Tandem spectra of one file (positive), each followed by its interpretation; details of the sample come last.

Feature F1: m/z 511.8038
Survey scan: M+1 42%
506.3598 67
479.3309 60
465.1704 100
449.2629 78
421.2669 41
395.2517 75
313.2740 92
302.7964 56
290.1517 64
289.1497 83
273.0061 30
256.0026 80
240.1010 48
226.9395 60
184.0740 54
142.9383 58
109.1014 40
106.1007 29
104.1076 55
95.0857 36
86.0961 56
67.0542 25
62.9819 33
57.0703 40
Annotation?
Low-mass fragments fit 109.1014 C8H13+, 104.1076 C5H14NO+, 95.0857 C7H11+, 86.0961 C5H12N+, 67.0542 C5H7+, 57.0703 C4H9+. RT 973 s. CE 32.

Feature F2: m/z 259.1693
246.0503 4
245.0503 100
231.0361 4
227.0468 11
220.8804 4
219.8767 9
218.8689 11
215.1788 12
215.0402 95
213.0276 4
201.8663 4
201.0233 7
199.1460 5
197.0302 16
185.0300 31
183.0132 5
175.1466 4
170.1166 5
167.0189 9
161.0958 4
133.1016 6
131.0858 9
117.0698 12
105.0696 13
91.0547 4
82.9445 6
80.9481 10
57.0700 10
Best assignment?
Low-mass fragments fit 133.1016 C10H13+, 131.0858 C10H11+, 117.0698 C9H9+, 105.0696 C8H9+, 57.0700 C4H9+. The spectrum may be mixed. RT 979 s. CE 32.

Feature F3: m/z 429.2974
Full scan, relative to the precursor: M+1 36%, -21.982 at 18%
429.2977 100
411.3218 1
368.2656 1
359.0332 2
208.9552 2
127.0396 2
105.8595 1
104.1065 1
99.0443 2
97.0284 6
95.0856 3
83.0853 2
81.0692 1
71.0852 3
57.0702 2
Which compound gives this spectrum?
Tentatively the lipid MG 22:4 (C25H42O4, [M+Na]+). This ion alone may not settle the call. Confidence 0.75. RT 983 s. CE 32.
Peak formulas, by exact mass: m/z 429.2977 C25H42NaO4+ precursor | m/z 127.0396 C6H7O3+ | m/z 99.0443 C5H7O2+ | m/z 97.0284 C5H5O2+ | m/z 95.0856 C7H11+ | m/z 83.0853 C6H11+ | m/z 81.0692 C6H9+ | m/z 71.0852 C5H11+ | m/z 57.0702 C4H9+

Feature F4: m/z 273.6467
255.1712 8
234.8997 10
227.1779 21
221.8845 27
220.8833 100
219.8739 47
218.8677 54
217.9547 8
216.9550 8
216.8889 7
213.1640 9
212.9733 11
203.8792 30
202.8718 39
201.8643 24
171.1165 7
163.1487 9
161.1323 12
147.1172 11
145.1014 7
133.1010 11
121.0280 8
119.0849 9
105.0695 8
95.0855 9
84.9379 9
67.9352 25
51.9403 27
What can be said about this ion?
No confident match or formula. The spectrum may be mixed. RT 984 s. CE 32.

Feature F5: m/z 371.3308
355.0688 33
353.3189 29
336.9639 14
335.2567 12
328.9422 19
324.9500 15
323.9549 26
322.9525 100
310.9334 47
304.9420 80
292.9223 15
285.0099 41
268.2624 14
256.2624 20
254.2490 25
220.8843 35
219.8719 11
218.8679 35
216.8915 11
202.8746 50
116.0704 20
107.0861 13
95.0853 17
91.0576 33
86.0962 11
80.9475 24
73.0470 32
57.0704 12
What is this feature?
Low-mass fragments fit 116.0704 C5H10NO2+, 107.0861 C8H11+, 95.0853 C7H11+, 86.0962 C5H12N+, 57.0704 C4H9+. The spectrum may be mixed. RT 985 s. CE 32.

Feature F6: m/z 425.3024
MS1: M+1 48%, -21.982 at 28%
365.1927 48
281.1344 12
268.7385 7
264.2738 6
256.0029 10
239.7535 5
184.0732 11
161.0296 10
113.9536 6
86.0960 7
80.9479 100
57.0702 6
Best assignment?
Tentative composition C26H42NaO3+. This ion alone may not settle the call. RT 987 s. CE 32.

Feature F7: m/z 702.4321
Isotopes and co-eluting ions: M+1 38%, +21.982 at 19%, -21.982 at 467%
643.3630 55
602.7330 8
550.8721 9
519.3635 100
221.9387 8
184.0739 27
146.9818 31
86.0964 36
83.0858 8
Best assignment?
Composition C34H66NNaO10P+; not identified further. This ion alone may not settle the call. RT 987 s. CE 32.

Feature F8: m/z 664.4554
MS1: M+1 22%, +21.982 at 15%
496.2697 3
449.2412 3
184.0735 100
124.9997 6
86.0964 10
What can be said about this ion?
Probably PC 26:1;O, C34H66NO9P, as [M+H]+. Confidence 0.77. RT 990 s. CE 32.
Peak formulas, by exact mass: m/z 184.0735 C5H15NO4P+ | m/z 124.9997 C2H6O4P+ | m/z 86.0964 C5H12N+

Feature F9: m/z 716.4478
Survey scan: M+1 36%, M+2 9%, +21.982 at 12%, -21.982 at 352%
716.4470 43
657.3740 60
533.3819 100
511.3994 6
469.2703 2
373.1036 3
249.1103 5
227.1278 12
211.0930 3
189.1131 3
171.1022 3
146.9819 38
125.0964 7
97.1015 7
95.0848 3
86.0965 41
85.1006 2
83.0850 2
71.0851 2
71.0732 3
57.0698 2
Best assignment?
Likely formula C35H68NO10P ([M+Na]+, ion C35H68NNaO10P+). Class: Glycerophospholipids. Confidence 0.99. RT 991 s. CE 32.
Peak formulas, by exact mass: m/z 716.4470 C35H68NNaO10P+ precursor | m/z 657.3740 C32H59NaO10P+ | m/z 533.3819 C30H54NaO6+ | m/z 511.3994 C30H55O6+ | m/z 249.1103 C12H18NaO4+ | m/z 227.1278 C12H19O4+ | m/z 146.9819 C2H5NaO4P+ | m/z 125.0964 C8H13O+ | m/z 97.1015 C7H13+ | m/z 86.0965 C5H12N+

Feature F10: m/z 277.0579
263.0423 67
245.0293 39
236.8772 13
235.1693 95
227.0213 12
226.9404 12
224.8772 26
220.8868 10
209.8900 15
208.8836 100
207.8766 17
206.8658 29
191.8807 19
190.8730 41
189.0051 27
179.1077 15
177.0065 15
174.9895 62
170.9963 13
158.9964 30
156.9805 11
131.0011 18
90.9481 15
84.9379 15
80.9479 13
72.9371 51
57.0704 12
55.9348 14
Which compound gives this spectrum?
Reads as inorganic or metal-containing ion. Confidence 0.65. The spectrum may be mixed. RT 991 s. CE 32.

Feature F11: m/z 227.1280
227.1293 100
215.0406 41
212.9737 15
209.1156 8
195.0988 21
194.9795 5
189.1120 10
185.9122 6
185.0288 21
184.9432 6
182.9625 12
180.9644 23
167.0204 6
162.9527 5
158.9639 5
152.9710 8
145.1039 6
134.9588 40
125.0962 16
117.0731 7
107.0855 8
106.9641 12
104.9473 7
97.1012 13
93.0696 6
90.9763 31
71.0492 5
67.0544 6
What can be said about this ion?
Tentative composition C12H19O4+. Much of the strong signal is not assigned to this ion. The spectrum may be mixed. RT 997 s. CE 32.

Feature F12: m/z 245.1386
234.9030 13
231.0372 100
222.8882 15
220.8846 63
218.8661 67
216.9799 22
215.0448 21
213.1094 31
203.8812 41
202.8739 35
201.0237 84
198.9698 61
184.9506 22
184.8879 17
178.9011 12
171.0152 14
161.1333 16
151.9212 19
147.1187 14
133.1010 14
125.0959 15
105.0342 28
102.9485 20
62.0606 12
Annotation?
Low-mass fragments fit 125.0959 C8H13O+, 62.0606 C2H8NO+. The spectrum may be mixed. RT 997 s. CE 32.

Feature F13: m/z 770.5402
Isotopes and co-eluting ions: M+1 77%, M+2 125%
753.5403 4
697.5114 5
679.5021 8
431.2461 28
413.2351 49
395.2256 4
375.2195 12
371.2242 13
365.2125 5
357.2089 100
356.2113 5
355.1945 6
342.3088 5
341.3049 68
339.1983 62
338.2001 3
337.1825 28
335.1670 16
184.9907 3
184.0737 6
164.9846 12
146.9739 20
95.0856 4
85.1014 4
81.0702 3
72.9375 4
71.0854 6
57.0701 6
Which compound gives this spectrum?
Low-mass fragments fit 71.0854 C5H11+, 57.0701 C4H9+. RT 1003 s. CE 32.

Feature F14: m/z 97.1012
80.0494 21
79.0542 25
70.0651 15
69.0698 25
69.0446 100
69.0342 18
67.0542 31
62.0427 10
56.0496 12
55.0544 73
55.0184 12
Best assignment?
Precursor loses C2H4 to 69.0698, C3H6 to 55.0544. Low-mass fragments fit 69.0698 C5H9+, 67.0542 C5H7+, 55.0544 C4H7+. RT 1003 s. CE 32.

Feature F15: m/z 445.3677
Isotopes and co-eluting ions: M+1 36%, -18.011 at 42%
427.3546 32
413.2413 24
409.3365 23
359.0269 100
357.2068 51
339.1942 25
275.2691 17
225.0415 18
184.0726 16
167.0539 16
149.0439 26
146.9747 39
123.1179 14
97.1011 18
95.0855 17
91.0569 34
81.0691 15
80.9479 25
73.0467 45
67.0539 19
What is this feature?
Tentative composition C29H49O3+. The call may need more than this one scan. RT 1006 s. CE 32.

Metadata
Instrument: Thermo Q Exactive HF-X Orbitrap
Run type: pooled QC
Sample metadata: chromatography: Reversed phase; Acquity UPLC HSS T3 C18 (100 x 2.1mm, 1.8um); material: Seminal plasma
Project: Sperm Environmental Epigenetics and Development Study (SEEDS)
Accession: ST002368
